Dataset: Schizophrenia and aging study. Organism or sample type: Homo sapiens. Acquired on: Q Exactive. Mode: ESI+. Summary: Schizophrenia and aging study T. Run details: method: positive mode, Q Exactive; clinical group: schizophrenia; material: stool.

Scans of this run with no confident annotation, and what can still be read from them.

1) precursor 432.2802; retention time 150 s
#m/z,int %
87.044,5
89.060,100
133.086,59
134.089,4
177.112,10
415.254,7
[M+NH4]+ of C18H38O10, probably Nonaethylene glycol, OCCOCCOCCOCCOCCOCCOCCOCCOCCO. Likely class: Organooxygen compounds. Estimated probability 0.88.
Assigned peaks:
  m/z 415.254 C18H39O10+
  m/z 177.112 C8H17O4+
  m/z 133.086 C6H13O3+
  m/z 89.060 C4H9O2+
  m/z 87.044 C4H7O2+
Ranked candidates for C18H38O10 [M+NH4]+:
  Nonaethylene glycol, OCCOCCOCCOCCOCCOCCOCCOCCOCCO 88%
  none of these 12%

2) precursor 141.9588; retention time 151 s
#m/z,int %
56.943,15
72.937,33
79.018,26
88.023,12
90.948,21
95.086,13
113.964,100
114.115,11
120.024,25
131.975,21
Probably not a sample metabolite as such: iron adduct ion, FeC3H4NO2+. Estimated probability 0.97.

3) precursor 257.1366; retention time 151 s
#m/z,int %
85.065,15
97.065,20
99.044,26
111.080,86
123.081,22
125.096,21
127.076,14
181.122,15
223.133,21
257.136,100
Best ion formula, uncertain: C11H22NaO5+. This ion alone may not settle the call. Estimated probability 0.85.
Assigned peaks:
  m/z 257.136 C11H22NaO5+ precursor
  m/z 181.122 C11H17O2+
  m/z 127.076 C7H11O2+
  m/z 125.096 C8H13O+
  m/z 123.081 C8H11O+
  m/z 111.080 C7H11O+
  m/z 99.044 C5H7O2+
  m/z 97.065 C6H9O+
  m/z 85.065 C5H9O+

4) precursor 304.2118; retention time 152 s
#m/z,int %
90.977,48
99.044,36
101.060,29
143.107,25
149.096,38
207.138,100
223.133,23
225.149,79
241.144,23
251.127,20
Ion C15H30NO5+, likely [M+NH4]+ of C15H26O5; structure open. A better scan would help confirm this. Estimated probability 0.76.
Assigned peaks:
  m/z 241.144 C13H21O4+
  m/z 225.149 C13H21O3+
  m/z 223.133 C13H19O3+
  m/z 207.138 C13H19O2+
  m/z 149.096 C10H13O+
  m/z 143.107 C8H15O2+
  m/z 101.060 C5H9O2+
  m/z 99.044 C5H7O2+

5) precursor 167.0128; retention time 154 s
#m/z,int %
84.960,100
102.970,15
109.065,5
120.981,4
Likely inorganic or metal-containing ion. Estimated probability 0.80.

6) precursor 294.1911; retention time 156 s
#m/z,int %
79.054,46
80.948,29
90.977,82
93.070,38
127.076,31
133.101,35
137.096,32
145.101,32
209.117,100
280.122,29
Best ion formula, uncertain: C13H28NO6+. Estimated probability 0.58.
Assigned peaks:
  m/z 209.117 C12H17O3+
  m/z 145.101 C11H13+
  m/z 137.096 C9H13O+
  m/z 133.101 C10H13+
  m/z 127.076 C7H11O2+
  m/z 93.070 C7H9+
  m/z 79.054 C6H7+

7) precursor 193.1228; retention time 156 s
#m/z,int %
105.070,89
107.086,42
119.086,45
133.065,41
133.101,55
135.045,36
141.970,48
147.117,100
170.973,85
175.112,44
Ion C12H17O2+, likely [M+H]+ of C12H16O2; structure open. Estimated probability 0.86.
Assigned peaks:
  m/z 175.112 C12H15O+
  m/z 147.117 C11H15+
  m/z 135.045 C8H7O2+
  m/z 133.101 C10H13+
  m/z 133.065 C9H9O+
  m/z 119.086 C9H11+
  m/z 107.086 C8H11+
  m/z 105.070 C8H9+

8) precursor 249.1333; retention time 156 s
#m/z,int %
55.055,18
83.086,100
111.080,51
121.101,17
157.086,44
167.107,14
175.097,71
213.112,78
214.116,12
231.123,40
Tentatively the lipid MG 8:1;O2 (C11H20O6, [M+H]+). Estimated probability 0.57.
Assigned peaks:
  m/z 231.123 C11H19O5+
  m/z 213.112 C11H17O4+
  m/z 175.097 C8H15O4+
  m/z 167.107 C10H15O2+
  m/z 157.086 C8H13O3+
  m/z 121.101 C9H13+
  m/z 111.080 C7H11O+
  m/z 83.086 C6H11+
  m/z 55.055 C4H7+

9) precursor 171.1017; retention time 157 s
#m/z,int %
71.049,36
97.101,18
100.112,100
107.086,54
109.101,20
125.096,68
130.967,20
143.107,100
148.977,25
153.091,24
Ion C9H15O3+, likely [M+H]+ of C9H14O3; structure open. Estimated probability 0.94.
Assigned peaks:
  m/z 153.091 C9H13O2+
  m/z 143.107 C8H15O2+
  m/z 125.096 C8H13O+
  m/z 109.101 C8H13+
  m/z 107.086 C8H11+
  m/z 97.101 C7H13+
  m/z 71.049 C4H7O+

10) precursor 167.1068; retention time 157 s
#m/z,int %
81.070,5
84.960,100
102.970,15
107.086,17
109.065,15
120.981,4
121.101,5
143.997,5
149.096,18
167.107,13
Ion C10H15O2+, likely [M+H]+ of C10H14O2; structure open. Much of the strong signal is not assigned to this ion.

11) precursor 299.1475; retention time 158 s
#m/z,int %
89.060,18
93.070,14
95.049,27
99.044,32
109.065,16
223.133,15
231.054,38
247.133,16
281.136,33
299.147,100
Neutral losses: H2O to 281.136. Small ions: 109.065 C7H9O+, 99.044 C5H7O2+, 95.049 C6H7O+, 93.070 C7H9+, 89.060 C4H9O2+. Formula: undetermined. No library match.

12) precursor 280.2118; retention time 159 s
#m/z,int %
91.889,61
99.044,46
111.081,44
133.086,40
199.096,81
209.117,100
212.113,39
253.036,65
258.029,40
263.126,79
The ion is C13H30NO5+. This ion alone may not settle the call. Much of the strong signal is not assigned to this ion.

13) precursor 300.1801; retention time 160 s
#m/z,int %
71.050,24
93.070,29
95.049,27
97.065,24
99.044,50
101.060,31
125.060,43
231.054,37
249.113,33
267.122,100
Best ion formula, uncertain: C15H26NO5+. A better scan would help confirm this. Estimated probability 0.86.
Assigned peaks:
  m/z 125.060 C7H9O2+
  m/z 101.060 C5H9O2+
  m/z 99.044 C5H7O2+
  m/z 97.065 C6H9O+
  m/z 95.049 C6H7O+
  m/z 93.070 C7H9+
  m/z 71.050 C4H7O+

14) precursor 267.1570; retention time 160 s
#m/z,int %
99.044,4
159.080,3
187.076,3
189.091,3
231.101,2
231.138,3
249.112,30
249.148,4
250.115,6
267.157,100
Best ion formula, uncertain: C13H24NaO4+. A better scan would help confirm this.

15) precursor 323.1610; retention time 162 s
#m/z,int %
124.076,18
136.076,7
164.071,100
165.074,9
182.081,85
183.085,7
Best ion formula, uncertain: C16H23N2O5+. Estimated probability 0.51.
Assigned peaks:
  m/z 182.081 C9H12NO3+
  m/z 164.071 C9H10NO2+
  m/z 136.076 C8H10NO+
  m/z 124.076 C7H10NO+

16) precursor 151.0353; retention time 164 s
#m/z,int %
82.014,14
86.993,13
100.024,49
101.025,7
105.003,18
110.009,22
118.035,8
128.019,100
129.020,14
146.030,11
Probably not a sample metabolite as such: magnesium adduct ion, MgC5H7N2O2+. Estimated probability 0.79.

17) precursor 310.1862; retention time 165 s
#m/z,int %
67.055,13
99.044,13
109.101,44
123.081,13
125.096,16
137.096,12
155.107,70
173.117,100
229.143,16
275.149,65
Tentatively the lipid MG 10:1;O3 (C13H24O7, [M+NH4]+). Estimated probability 0.50.
Assigned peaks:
  m/z 275.149 C13H23O6+
  m/z 229.143 C12H21O4+
  m/z 173.117 C9H17O3+
  m/z 155.107 C9H15O2+
  m/z 137.096 C9H13O+
  m/z 125.096 C8H13O+
  m/z 123.081 C8H11O+
  m/z 109.101 C8H13+
  m/z 99.044 C5H7O2+
  m/z 67.055 C5H7+

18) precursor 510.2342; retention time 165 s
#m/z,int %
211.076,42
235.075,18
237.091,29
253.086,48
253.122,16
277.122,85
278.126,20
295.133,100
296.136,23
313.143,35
Ion C25H36NO10+, likely [M+NH4]+ of C25H32O10; structure open. Estimated probability 0.99.
Assigned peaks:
  m/z 313.143 C19H21O4+
  m/z 277.122 C19H17O2+
  m/z 253.122 C17H17O2+
  m/z 253.086 C16H13O3+
  m/z 237.091 C16H13O2+
  m/z 235.075 C16H11O2+
  m/z 211.076 C14H11O2+

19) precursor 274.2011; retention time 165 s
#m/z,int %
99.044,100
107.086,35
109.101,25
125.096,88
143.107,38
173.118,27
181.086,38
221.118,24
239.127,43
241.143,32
Ion C14H28NO4+, likely [M+NH4]+ of C14H24O4; structure open. Estimated probability 0.80.
Assigned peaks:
  m/z 173.118 C9H17O3+
  m/z 143.107 C8H15O2+
  m/z 125.096 C8H13O+
  m/z 109.101 C8H13+
  m/z 107.086 C8H11+
  m/z 99.044 C5H7O2+

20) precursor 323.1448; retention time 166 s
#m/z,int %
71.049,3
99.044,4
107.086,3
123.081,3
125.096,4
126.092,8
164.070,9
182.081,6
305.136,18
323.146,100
Best ion formula, uncertain: C12H23N2O8+. Estimated probability 0.81.
Assigned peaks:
  m/z 323.146 C12H23N2O8+ precursor
  m/z 182.081 C9H12NO3+
  m/z 164.070 C9H10NO2+
  m/z 126.092 C7H12NO+
  m/z 125.096 C8H13O+
  m/z 123.081 C8H11O+
  m/z 107.086 C8H11+
  m/z 99.044 C5H7O2+
  m/z 71.049 C4H7O+
Ranked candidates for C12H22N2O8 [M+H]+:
  2'-deamino-2'-hydroxy-6'-dehydroparomamine, NC1CC(N)C(OC2OC(C=O)C(O)C(O)C2O)C(O)C1O 17%
  CNCC(=O)NC1C(O)CC(O)(C(=O)O)OC1C(O)C(C)O 7%
  CC(=O)NC1C(O)CC(CO)(C(=O)O)NC1C(O)C(O)CO 5%
  none of these 71%

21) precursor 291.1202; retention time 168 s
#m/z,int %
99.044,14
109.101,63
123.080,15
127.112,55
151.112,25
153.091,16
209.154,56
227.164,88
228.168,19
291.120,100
Ion C14H20NaO5+, likely [M+Na]+ of C14H20O5; structure open. Estimated probability 0.72.
Assigned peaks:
  m/z 291.120 C14H20NaO5+ precursor
  m/z 153.091 C9H13O2+
  m/z 151.112 C10H15O+
  m/z 127.112 C8H15O+
  m/z 123.080 C8H11O+
  m/z 109.101 C8H13+
  m/z 99.044 C5H7O2+

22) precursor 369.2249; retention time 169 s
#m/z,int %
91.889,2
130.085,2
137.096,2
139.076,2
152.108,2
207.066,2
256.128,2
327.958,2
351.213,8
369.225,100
Small ions: 139.076 C8H11O2+, 137.096 C9H13O+. Formula: undetermined. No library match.

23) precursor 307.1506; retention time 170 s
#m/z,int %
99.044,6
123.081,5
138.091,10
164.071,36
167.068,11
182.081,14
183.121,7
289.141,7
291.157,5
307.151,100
Best ion formula, uncertain: C15H24NaO5+. A better scan would help confirm this.

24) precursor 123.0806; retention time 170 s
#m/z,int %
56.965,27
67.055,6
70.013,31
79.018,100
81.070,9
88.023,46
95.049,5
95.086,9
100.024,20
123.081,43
Ion C8H11O+, likely [M+H]+ of C8H10O; structure open.

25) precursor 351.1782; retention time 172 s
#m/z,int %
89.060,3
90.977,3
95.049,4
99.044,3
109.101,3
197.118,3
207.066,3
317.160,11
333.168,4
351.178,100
Best ion formula, uncertain: C17H28NaO6+. This ion alone may not settle the call. Estimated probability 0.56.
Assigned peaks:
  m/z 351.178 C17H28NaO6+ precursor
  m/z 333.168 C17H26NaO5+
  m/z 197.118 C11H17O3+
  m/z 109.101 C8H13+
  m/z 99.044 C5H7O2+
  m/z 95.049 C6H7O+
  m/z 89.060 C4H9O2+

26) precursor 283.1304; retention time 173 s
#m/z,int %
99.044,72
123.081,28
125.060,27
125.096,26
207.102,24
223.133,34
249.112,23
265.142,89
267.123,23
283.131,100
Small ions: 125.096 C8H13O+, 125.060 C7H9O2+, 123.081 C8H11O+, 99.044 C5H7O2+. Formula: undetermined. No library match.

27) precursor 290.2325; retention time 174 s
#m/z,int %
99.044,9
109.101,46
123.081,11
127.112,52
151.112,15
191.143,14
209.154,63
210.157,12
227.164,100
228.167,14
Ion C15H32NO4+, likely [M+NH4]+ of C15H28O4; structure open. Estimated probability 0.85.
Assigned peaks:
  m/z 227.164 C13H23O3+
  m/z 209.154 C13H21O2+
  m/z 191.143 C13H19O+
  m/z 151.112 C10H15O+
  m/z 127.112 C8H15O+
  m/z 123.081 C8H11O+
  m/z 109.101 C8H13+
  m/z 99.044 C5H7O2+

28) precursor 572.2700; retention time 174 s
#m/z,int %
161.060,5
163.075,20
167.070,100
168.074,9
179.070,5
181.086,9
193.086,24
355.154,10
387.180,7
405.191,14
Tentatively Ssioriside, COc1cc(CC(CO)C(COC2OCC(O)C(O)C2O)Cc2cc(OC)c(O)c(OC)c2)cc(OC)c1O or a related isomer (C27H38O12, [M+NH4]+). Likely class: Lignan glycosides. Estimated probability 0.69.
Assigned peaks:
  m/z 405.191 C22H29O7+
  m/z 193.086 C11H13O3+
  m/z 181.086 C10H13O3+
  m/z 179.070 C10H11O3+
  m/z 167.070 C9H11O3+
  m/z 163.075 C10H11O2+
  m/z 161.060 C10H9O2+
Ranked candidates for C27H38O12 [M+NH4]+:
  Ssioriside, COc1cc(CC(CO)C(COC2OCC(O)C(O)C2O)Cc2cc(OC)c(O)c(OC)c2)cc(OC)c1O 69%
  none of these 31%

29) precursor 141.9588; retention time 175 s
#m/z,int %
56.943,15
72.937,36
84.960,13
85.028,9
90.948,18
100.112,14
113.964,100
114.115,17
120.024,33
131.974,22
Likely inorganic or metal-containing ion. Estimated probability 0.80.

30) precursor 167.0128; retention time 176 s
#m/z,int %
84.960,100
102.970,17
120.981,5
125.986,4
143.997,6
Likely inorganic or metal-containing ion. Estimated probability 0.80.
